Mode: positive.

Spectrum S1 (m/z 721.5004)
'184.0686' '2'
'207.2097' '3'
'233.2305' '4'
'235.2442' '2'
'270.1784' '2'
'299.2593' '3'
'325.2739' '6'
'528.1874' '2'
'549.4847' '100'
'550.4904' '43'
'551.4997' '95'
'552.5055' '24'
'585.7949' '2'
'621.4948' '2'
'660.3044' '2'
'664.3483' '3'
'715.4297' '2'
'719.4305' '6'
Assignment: Ion formula C38H74O10P+; adduct and structure open. Another ion of the same compound would help confirm this. Elutes at 447 s.

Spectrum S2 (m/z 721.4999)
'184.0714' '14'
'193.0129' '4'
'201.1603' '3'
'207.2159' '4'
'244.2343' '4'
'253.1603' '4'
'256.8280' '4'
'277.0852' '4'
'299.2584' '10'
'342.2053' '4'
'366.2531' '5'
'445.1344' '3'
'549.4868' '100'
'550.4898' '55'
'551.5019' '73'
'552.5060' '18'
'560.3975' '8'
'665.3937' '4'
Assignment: Best ion formula, uncertain: C38H74O10P+. Another ion of the same compound would help confirm this. Confidence 0.83. Elutes at 433 s.
Peak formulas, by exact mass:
m/z 299.2584 C18H35O3+
m/z 549.4868 C35H65O4+
m/z 551.5019 C35H67O4+

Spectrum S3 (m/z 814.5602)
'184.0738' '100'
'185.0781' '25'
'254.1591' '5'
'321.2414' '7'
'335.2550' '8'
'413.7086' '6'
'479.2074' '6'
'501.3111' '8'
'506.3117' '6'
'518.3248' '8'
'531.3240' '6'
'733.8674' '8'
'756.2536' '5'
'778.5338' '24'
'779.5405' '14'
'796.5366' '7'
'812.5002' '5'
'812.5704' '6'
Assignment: Tentatively the lipid PC 36:4;O2 (C44H80NO10P, [M+H]+). Confidence 0.69. Elutes at 447 s.
Peak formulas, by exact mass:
m/z 184.0738 C5H15NO4P+
m/z 254.1591 C10H24NO6+
m/z 321.2414 C20H33O3+
m/z 506.3117 C28H44NO7+
m/z 518.3248 C26H49NO7P+
m/z 778.5338 C44H77NO8P+

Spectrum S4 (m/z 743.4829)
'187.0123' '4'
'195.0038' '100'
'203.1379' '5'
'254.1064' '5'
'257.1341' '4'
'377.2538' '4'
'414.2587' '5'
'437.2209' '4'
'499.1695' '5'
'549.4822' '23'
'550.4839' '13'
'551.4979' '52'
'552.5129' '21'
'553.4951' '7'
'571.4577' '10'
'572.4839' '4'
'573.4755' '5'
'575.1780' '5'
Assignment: Ion formula C38H73NaO10P+; adduct and structure open. Class: Glycerophospholipids. Confidence 0.97. Elutes at 443 s.
Peak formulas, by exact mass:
m/z 187.0123 C5H9NaO4P+
m/z 377.2538 C19H37O7+
m/z 549.4822 C33H66NaO4+
m/z 551.4979 C33H68NaO4+
m/z 553.4951 C36H66NaO2+
m/z 571.4577 C33H63O7+

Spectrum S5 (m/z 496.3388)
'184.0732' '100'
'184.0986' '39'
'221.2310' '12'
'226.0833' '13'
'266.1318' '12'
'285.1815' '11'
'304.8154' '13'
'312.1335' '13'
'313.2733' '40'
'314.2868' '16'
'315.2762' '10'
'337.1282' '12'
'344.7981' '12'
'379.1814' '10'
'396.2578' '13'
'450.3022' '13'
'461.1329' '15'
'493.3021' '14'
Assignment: Ion formula C24H51NO7P+; adduct and structure open. Elutes at 386 s.

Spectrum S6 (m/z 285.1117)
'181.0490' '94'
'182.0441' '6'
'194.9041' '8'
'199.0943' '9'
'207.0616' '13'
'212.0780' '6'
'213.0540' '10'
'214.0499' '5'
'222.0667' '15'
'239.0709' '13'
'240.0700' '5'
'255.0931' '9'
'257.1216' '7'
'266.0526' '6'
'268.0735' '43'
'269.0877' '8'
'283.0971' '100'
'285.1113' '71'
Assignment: Ion C17H17O4+, likely [M+H]+ of C17H16O4; structure open. Elutes at 404 s.

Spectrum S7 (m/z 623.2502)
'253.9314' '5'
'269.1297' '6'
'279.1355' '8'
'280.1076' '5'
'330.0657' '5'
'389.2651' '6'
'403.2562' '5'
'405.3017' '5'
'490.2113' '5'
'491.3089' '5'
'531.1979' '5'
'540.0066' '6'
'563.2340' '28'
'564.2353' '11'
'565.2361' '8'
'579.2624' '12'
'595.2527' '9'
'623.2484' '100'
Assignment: Ion formula C35H35N4O7+; adduct and structure open. This scan alone may not settle the call. Elutes at 406 s.

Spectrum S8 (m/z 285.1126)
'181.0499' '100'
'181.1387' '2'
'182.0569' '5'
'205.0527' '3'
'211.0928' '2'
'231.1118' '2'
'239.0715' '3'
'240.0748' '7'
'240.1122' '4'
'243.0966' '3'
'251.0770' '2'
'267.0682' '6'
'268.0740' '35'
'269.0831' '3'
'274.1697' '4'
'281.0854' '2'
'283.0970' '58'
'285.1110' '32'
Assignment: Best ion formula, uncertain: C17H17O4+. This scan alone may not settle the call. Confidence 0.81. Elutes at 403 s.
Candidates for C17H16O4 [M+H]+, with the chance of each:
Alpinetin Methyl Ether, COc1cc(OC)c2c(c1)OC(c1ccccc1)CC2=O, p=0.06
Flavokawain b, COc1cc(O)c(C(=O)C=Cc2ccccc2)c(OC)c1, p=0.04
none of these, p=0.90
Peak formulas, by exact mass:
m/z 181.0499 C9H9O4+
m/z 285.1110 C17H17O4+ precursor

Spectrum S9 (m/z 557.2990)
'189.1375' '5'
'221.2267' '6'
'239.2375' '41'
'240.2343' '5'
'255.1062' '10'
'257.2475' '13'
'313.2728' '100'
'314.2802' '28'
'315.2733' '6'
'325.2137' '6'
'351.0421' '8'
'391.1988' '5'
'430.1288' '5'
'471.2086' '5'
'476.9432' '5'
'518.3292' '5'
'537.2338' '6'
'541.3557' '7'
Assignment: Tentatively the lipid SQMG 16:0 (C25H48O11S, [M+H]+). Confidence 0.57. Elutes at 387 s.
Peak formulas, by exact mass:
m/z 221.2267 C16H29+
m/z 239.2375 C16H31O+
m/z 255.1062 C9H19O8+
m/z 257.2475 C16H33O2+
m/z 313.2728 C19H37O3+

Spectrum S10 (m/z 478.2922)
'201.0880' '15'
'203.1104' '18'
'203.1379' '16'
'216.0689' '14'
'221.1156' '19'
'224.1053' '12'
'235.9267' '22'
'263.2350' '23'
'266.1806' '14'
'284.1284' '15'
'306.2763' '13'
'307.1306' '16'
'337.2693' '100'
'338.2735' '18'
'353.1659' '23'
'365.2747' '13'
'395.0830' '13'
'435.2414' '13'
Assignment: Ion formula C23H45NO7P+; adduct and structure open. This scan alone may not settle the call. Elutes at 370 s.

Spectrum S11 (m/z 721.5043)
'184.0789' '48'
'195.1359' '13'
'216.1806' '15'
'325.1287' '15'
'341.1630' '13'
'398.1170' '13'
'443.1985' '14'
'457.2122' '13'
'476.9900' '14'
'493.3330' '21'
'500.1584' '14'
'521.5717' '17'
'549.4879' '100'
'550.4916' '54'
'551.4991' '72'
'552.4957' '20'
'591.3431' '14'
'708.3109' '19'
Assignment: Best ion formula, uncertain: C38H74O10P+. This scan alone may not settle the call. Much of the strong signal is not assigned to this ion. Elutes at 377 s.

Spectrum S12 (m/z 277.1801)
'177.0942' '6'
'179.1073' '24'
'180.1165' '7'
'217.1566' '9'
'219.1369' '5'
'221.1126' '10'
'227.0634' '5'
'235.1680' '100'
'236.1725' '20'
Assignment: Ion C17H25O3+, likely [M+H]+ of C17H24O3; structure open. This scan alone may not settle the call. Confidence 0.84. Elutes at 407 s.
Candidates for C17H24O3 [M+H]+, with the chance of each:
(2,6-ditert-butyl-4-formylphenyl) acetate, CC(=O)Oc1c(C(C)(C)C)cc(C=O)cc1C(C)(C)C, p=0.10
none of these, p=0.90
Peak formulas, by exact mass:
m/z 179.1073 C11H15O2+
m/z 219.1369 C14H19O2+
m/z 235.1680 C15H23O2+

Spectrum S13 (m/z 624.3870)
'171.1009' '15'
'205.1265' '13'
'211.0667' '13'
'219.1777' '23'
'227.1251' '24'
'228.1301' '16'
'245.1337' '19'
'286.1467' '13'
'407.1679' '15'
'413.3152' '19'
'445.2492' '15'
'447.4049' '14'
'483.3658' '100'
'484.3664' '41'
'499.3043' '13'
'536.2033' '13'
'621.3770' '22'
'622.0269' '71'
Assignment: Best ion formula, uncertain: C30H59NO10P+. Elutes at 426 s.

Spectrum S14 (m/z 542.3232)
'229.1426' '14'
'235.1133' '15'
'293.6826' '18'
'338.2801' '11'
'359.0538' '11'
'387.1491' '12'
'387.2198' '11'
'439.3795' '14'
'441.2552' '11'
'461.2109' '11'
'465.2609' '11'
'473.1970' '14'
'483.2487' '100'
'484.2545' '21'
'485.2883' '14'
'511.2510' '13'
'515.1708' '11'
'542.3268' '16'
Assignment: Best ion formula, uncertain: C26H50NNaO7P+. This scan alone may not settle the call. Elutes at 381 s.

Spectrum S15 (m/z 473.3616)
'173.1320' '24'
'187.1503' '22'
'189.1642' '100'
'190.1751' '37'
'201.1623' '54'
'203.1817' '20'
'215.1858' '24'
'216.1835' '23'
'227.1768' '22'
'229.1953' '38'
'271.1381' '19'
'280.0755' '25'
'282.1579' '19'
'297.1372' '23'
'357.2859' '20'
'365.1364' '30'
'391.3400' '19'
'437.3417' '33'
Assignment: Ion formula C30H49O4+; adduct and structure open. Much of the strong signal is not assigned to this ion. Elutes at 398 s.

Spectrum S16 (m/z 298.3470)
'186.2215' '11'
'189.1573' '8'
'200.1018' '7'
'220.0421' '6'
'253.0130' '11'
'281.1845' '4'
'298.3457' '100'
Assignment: Best ion formula, uncertain: C20H44N+. Elutes at 416 s.

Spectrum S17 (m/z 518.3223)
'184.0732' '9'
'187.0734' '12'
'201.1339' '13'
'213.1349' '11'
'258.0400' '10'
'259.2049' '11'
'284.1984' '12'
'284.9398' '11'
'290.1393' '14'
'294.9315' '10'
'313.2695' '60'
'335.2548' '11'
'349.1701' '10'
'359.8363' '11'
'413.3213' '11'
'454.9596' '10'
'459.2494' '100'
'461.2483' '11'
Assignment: Tentatively the lipid LPC 16:0 (C24H50NO7P, [M+Na]+). Confidence 0.50. Elutes at 391 s.
Peak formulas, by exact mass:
m/z 259.2049 C18H27O+
m/z 335.2548 C19H36NaO3+
m/z 459.2494 C21H41NaO7P+

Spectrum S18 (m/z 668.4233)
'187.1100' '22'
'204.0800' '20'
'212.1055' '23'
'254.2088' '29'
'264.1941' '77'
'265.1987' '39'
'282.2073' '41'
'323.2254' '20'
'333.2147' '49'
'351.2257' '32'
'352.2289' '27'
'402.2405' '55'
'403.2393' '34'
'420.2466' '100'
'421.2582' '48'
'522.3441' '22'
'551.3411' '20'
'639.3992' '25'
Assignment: Ion C33H58N5O9+, likely [M+H]+ of C33H57N5O9; structure open. This scan alone may not settle the call. Confidence 0.70. Elutes at 403 s.
Candidates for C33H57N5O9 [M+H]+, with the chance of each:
Stephensiolide F, CCCCCCC=CCCCC(=O)NC1C(=O)NC(CO)C(=O)NC(CO)C(=O)NC(C(C)C)C(=O)NC(C(C)CC)C(=O)OC1C, p=0.28
none of these, p=0.72
Peak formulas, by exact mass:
m/z 187.1100 C11H13N3+•
m/z 204.0800 C15H10N+
m/z 212.1055 C12H12N4+•
m/z 282.2073 C16H28NO3+
m/z 323.2254 C22H29NO+•
m/z 402.2405 C24H34O5+•
m/z 403.2393 C14H35N4O9+
m/z 421.2582 C24H37O6+
m/z 551.3411 C28H47N4O7+

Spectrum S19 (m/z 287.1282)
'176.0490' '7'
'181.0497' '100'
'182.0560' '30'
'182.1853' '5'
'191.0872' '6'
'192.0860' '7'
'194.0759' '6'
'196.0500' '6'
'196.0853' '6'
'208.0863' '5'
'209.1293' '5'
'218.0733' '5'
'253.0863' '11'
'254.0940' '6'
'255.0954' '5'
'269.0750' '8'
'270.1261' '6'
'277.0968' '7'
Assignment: Best ion formula, uncertain: C17H19O4+. This scan alone may not settle the call. Confidence 0.71. Elutes at 372 s.
Peak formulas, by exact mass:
m/z 181.0497 C9H9O4+
m/z 253.0863 C16H13O3+

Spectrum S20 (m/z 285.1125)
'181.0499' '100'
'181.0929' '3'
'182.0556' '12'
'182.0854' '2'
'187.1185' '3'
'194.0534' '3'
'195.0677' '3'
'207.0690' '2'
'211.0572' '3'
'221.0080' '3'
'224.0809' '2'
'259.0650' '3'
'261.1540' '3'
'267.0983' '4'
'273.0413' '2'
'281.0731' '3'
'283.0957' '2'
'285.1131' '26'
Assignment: Ion C17H17O4+, likely [M+H]+ of C17H16O4; structure open. This scan alone may not settle the call. Confidence 0.76. Elutes at 362 s.
Candidates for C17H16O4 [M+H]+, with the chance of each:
Alpinetin Methyl Ether, COc1cc(OC)c2c(c1)OC(c1ccccc1)CC2=O, p=0.12
none of these, p=0.88
Peak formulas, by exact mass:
m/z 181.0499 C9H9O4+
m/z 285.1131 C17H17O4+ precursor

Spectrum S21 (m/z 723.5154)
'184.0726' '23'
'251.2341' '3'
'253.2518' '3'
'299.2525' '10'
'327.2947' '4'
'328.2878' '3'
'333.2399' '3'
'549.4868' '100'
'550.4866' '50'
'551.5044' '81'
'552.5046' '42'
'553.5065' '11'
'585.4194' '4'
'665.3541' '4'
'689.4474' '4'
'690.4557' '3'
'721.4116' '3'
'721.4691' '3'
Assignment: Ion C38H76O10P+, likely [M+H]+ of C38H75O10P; structure open. Class: Glycerophospholipids. Confidence 0.93. Elutes at 455 s.
Peak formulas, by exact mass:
m/z 184.0726 C9H12O4+•
m/z 549.4868 C35H65O4+
m/z 551.5044 C35H67O4+

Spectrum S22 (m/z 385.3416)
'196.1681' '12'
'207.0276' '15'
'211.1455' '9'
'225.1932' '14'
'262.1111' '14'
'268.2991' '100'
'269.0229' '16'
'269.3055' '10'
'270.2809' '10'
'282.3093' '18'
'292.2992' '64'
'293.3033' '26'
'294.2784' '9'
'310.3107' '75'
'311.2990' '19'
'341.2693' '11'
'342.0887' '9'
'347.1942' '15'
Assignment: Best ion formula, uncertain: C22H45N2O3+. Confidence 0.84. Elutes at 434 s.
Peak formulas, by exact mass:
m/z 268.2991 C18H38N+
m/z 292.2992 C20H38N+
m/z 294.2784 C19H36NO+
m/z 310.3107 C20H40NO+

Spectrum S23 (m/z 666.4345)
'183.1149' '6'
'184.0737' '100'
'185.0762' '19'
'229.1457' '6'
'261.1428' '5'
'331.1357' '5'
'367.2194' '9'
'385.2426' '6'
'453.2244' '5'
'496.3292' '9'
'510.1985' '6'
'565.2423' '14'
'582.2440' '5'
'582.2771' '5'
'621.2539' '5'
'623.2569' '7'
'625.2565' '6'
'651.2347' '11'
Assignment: Ion C33H65NO10P+, likely [M+H]+ of C33H64NO10P; structure open. This scan alone may not settle the call. Confidence 0.72. Elutes at 427 s.
Peak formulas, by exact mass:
m/z 183.1149 C7H20O3P+
m/z 184.0737 C5H15NO4P+
m/z 453.2244 C20H38O9P+

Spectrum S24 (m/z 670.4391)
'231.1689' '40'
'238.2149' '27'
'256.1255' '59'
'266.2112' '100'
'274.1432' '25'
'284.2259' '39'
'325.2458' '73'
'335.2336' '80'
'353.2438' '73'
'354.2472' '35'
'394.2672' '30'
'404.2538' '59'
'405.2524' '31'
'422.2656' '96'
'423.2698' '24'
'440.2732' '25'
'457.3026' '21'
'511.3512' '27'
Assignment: Tentatively Stephensiolide I, CCCCCCCCCCCC(=O)NC1C(=O)NC(CO)C(=O)NC(CO)C(=O)NC(C(C)C)C(=O)NC(C(C)CC)C(=O)OC1C or a related isomer (C33H59N5O9, [M+H]+). Class: Peptidomimetics. Confidence 0.51. Elutes at 421 s.
Candidates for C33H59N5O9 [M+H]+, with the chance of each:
Stephensiolide I, CCCCCCCCCCCC(=O)NC1C(=O)NC(CO)C(=O)NC(CO)C(=O)NC(C(C)C)C(=O)NC(C(C)CC)C(=O)OC1C, p=0.27
none of these, p=0.73
Peak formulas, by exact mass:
m/z 256.1255 C6H18N5O6+
m/z 266.2112 C16H28NO2+
m/z 274.1432 C16H20NO3+
m/z 325.2458 C13H33N4O5+
m/z 335.2336 C19H31N2O3+
m/z 353.2438 C19H33N2O4+
m/z 404.2538 C22H34N3O4+
m/z 405.2524 C23H35NO5+•
m/z 422.2656 C22H36N3O5+
m/z 457.3026 C22H41N4O6+
m/z 511.3512 C31H47N2O4+

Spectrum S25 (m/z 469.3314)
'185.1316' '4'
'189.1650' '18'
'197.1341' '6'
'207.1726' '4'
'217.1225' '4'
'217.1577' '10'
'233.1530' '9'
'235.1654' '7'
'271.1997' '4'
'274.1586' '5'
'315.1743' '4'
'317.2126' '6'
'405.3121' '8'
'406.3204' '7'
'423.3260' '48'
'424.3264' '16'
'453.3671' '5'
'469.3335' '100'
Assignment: Ion formula C30H45O4+; adduct and structure open. Elutes at 423 s.

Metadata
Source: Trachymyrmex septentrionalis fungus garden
Mass spectrometer: maXis
This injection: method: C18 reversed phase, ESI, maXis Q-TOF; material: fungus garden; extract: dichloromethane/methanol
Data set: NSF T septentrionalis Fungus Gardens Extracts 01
